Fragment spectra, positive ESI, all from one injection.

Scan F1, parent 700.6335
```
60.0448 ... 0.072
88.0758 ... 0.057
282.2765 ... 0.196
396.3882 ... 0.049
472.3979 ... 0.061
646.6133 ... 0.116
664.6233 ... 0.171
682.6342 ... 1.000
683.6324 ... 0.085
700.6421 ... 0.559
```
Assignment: By mass alone: 88.0758 C4H10NO+, 60.0448 C2H6NO+. Formula: undetermined. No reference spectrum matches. tR 10.9 min.

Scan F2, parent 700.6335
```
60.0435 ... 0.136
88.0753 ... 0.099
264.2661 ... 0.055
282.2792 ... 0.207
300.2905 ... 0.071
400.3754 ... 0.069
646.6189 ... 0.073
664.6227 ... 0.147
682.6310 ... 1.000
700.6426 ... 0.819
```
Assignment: By mass alone: 88.0753 C4H10NO+, 60.0435 C2H6NO+. Formula: undetermined. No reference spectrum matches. tR 11.0 min.

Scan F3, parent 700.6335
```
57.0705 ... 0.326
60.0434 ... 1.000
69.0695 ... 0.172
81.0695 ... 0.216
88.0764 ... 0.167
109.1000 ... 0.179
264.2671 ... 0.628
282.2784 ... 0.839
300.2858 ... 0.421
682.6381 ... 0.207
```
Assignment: By mass alone: 88.0764 C4H10NO+, 81.0695 C6H9+, 69.0695 C5H9+, 60.0434 C2H6NO+, 57.0705 C4H9+. Candidate ion formulas, none certain: C44H82N3O3+ 0.38. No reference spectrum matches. tR 11.0 min.

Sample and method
Species: Penicillium atrosanguineum
Instrument: 6545 Q-TOF LC/MS
Preparation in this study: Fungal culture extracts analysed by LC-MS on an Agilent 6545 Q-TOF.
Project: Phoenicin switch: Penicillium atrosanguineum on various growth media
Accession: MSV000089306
